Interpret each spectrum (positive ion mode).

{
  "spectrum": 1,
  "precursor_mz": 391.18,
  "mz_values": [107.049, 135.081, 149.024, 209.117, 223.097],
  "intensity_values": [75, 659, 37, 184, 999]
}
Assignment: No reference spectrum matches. No confident formula. By mass alone: 135.081 C9H11O+, 107.049 C7H7O+. tR 410 s.

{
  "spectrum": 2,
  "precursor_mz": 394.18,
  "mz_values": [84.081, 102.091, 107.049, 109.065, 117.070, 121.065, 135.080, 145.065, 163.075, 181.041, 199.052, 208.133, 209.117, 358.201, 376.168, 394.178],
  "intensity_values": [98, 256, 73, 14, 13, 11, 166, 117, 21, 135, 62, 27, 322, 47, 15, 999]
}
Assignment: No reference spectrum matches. No confident formula. By mass alone: 135.080 C9H11O+, 102.091 C5H12NO+, 84.081 C5H10N+. Often a marker: 84.081 (lysine or pipecolate immonium); isomers are possible. tR 407 s.

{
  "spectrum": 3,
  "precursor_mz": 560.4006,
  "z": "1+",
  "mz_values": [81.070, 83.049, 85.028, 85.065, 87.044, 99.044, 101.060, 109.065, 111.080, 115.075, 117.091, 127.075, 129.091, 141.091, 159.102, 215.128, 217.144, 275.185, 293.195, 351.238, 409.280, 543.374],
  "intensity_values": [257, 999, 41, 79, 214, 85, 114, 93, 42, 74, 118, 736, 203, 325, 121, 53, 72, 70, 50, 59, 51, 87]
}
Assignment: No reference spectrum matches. No confident formula. By mass alone: 141.091 C8H13O2+, 127.075 C7H11O2+, 83.049 C5H7O+. tR 409 s.

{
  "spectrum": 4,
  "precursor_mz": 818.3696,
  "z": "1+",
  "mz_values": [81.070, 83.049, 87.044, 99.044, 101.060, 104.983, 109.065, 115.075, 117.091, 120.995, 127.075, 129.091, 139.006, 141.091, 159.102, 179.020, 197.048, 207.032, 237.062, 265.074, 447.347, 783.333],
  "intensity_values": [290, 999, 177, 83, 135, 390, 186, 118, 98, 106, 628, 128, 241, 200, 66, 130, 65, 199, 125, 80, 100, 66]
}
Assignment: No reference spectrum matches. No confident formula. By mass alone: 127.075 C7H11O2+, 83.049 C5H7O+, 81.070 C6H9+. tR 408 s.

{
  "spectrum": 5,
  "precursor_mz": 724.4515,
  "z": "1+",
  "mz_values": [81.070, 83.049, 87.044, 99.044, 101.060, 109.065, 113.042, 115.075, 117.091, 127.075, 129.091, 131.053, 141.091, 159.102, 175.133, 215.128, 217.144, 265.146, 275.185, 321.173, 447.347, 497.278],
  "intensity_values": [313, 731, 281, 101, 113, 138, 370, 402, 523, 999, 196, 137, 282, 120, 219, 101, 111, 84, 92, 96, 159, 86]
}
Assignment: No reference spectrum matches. No confident formula. By mass alone: 127.075 C7H11O2+, 117.091 C6H13O2+, 83.049 C5H7O+. tR 403 s.

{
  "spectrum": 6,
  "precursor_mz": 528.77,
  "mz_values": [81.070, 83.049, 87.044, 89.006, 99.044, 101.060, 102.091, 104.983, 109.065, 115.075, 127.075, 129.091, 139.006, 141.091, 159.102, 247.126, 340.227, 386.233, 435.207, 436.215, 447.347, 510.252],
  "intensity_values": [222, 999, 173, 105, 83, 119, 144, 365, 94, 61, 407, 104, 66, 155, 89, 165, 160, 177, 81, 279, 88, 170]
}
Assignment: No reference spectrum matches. No confident formula. By mass alone: 127.075 C7H11O2+, 83.049 C5H7O+, 81.070 C6H9+. tR 400 s.

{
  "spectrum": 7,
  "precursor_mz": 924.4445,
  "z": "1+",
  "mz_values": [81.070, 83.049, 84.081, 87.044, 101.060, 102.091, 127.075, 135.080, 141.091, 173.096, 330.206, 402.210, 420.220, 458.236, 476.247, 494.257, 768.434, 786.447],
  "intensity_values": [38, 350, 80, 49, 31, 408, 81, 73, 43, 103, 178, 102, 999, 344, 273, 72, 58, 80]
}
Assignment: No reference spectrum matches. No confident formula. By mass alone: 127.075 C7H11O2+, 102.091 C5H12NO+, 83.049 C5H7O+. tR 410 s.

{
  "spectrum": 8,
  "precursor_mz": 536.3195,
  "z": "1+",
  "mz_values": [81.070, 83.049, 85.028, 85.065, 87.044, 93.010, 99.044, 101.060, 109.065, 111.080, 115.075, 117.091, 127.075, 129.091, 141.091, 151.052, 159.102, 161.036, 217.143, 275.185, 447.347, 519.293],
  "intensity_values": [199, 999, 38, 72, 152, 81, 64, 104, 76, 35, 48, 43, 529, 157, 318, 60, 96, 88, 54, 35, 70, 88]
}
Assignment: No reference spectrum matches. No confident formula. By mass alone: 141.091 C8H13O2+, 127.075 C7H11O2+, 83.049 C5H7O+. tR 411 s.

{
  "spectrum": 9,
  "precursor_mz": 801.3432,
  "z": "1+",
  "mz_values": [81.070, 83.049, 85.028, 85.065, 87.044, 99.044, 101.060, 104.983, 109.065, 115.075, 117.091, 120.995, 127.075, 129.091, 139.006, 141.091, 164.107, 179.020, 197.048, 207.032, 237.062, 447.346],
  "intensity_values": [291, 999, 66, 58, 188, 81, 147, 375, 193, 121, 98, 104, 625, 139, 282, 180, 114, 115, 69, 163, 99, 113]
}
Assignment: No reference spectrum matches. No confident formula. By mass alone: 127.075 C7H11O2+, 83.049 C5H7O+, 81.070 C6H9+. tR 408 s.

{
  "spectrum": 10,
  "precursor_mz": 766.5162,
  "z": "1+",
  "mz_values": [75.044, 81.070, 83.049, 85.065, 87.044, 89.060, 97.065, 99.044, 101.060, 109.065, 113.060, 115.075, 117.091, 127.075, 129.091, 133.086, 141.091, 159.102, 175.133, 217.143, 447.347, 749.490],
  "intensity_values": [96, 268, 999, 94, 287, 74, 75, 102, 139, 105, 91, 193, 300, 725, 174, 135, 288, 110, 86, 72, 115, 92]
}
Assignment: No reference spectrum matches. No confident formula. By mass alone: 127.075 C7H11O2+, 117.091 C6H13O2+, 83.049 C5H7O+. tR 403 s.

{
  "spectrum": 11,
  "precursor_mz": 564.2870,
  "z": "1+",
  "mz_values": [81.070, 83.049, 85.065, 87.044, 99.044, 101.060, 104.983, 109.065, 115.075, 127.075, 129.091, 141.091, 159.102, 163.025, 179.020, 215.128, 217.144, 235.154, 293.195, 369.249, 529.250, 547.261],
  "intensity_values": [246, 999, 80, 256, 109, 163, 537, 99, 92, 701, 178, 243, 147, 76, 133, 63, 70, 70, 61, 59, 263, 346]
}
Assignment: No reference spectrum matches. No confident formula. By mass alone: 127.075 C7H11O2+, 87.044 C4H7O2+, 83.049 C5H7O+. tR 402 s.

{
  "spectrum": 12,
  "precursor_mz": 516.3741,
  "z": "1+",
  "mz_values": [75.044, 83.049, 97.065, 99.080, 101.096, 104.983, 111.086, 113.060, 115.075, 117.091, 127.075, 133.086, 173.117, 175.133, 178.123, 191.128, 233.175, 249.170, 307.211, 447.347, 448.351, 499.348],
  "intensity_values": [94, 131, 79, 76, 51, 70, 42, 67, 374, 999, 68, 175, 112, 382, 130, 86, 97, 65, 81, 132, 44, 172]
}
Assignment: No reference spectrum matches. No confident formula. By mass alone: 133.086 C6H13O3+, 117.091 C6H13O2+, 115.075 C6H11O2+. Often a marker: 133.086 (polyethylene glycol unit); isomers are possible. tR 404 s.

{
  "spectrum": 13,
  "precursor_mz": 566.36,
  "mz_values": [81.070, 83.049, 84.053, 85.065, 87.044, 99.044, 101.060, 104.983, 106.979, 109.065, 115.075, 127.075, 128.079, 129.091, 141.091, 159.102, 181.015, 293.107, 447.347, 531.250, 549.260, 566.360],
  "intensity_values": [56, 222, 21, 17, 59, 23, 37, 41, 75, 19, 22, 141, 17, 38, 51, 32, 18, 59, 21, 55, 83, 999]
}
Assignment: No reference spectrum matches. No confident formula. By mass alone: 127.075 C7H11O2+, 87.044 C4H7O2+, 83.049 C5H7O+. tR 401 s.

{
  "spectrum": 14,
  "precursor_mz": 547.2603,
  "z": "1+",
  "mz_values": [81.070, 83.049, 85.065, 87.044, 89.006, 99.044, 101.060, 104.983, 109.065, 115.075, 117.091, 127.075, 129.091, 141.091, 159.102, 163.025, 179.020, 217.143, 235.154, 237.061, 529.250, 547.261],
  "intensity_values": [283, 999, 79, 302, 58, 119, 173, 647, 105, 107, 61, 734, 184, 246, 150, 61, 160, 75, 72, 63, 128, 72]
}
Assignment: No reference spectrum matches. No confident formula. By mass alone: 127.075 C7H11O2+, 87.044 C4H7O2+, 83.049 C5H7O+. tR 411 s.

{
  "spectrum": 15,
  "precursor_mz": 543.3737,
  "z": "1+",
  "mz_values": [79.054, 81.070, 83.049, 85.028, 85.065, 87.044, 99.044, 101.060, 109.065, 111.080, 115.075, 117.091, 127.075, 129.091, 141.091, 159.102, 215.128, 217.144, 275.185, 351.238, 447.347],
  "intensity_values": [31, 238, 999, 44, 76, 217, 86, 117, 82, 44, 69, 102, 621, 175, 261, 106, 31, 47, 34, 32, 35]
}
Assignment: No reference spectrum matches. No confident formula. By mass alone: 141.091 C8H13O2+, 127.075 C7H11O2+, 83.049 C5H7O+. tR 409 s.

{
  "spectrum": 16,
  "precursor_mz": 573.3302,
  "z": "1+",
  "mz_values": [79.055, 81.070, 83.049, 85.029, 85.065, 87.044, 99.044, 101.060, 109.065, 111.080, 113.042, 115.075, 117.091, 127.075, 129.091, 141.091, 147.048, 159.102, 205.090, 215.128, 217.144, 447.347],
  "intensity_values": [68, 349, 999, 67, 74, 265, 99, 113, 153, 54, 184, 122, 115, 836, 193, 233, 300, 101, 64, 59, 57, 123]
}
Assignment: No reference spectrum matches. No confident formula. By mass alone: 127.075 C7H11O2+, 83.049 C5H7O+, 81.070 C6H9+. tR 411 s.

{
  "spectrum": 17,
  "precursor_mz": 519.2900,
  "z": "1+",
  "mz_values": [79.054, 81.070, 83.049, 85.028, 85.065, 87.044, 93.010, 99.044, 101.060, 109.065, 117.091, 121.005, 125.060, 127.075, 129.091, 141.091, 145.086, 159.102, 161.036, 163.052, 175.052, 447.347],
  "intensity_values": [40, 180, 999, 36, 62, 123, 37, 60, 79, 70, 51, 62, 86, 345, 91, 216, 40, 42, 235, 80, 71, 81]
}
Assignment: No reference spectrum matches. No confident formula. By mass alone: 141.091 C8H13O2+, 127.075 C7H11O2+, 83.049 C5H7O+. tR 400 s.

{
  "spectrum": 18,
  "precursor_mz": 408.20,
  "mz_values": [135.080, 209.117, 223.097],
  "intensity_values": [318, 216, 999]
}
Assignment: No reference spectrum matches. No confident formula. By mass alone: 135.080 C9H11O+. tR 411 s.

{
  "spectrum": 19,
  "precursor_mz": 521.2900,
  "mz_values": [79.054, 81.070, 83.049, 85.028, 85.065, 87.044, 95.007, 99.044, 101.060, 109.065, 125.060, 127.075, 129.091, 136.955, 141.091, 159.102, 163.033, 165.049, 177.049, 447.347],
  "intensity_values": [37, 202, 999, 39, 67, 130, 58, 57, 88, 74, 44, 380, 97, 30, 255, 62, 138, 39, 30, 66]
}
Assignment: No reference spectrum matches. No confident formula. By mass alone: 141.091 C8H13O2+, 127.075 C7H11O2+, 83.049 C5H7O+. tR 405 s.

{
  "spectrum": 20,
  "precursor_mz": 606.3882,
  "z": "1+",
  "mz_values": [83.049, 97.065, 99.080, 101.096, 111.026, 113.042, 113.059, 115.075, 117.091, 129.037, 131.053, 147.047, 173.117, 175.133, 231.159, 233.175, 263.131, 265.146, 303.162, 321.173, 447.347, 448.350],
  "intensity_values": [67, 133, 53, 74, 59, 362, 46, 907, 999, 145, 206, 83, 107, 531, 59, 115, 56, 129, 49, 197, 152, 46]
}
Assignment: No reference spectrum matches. No confident formula. By mass alone: 117.091 C6H13O2+, 115.075 C6H11O2+, 97.065 C6H9O+. tR 407 s.

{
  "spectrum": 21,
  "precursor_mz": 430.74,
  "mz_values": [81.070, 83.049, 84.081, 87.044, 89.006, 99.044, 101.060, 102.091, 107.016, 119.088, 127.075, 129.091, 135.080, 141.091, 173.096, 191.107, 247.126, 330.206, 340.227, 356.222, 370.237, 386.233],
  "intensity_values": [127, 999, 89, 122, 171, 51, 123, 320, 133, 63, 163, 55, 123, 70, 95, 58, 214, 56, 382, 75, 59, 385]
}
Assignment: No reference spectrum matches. No confident formula. By mass alone: 127.075 C7H11O2+, 102.091 C5H12NO+, 83.049 C5H7O+. tR 402 s.

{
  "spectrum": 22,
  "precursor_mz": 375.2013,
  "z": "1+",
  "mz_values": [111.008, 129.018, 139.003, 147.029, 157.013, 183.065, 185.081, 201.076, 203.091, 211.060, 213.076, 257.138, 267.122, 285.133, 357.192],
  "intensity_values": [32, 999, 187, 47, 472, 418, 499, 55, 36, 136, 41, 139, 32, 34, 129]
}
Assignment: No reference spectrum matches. No confident formula. By mass alone: 157.013 C6H5O5+, 129.018 C5H5O4+. tR 410 s.

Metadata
Source given for the study: environmental samples
MS platform: Q Exactive
Preparation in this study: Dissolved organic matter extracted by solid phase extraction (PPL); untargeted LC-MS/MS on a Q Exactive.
Extract: solid phase extraction PPL
Material: coral reef dissolved organic matter (PPL extract)
Setting: coral reef incubation experiment
Dataset: Coral reef DOM - REACTOME Hawaii 2017
Keywords: Coral, Incubation, Marine DOM
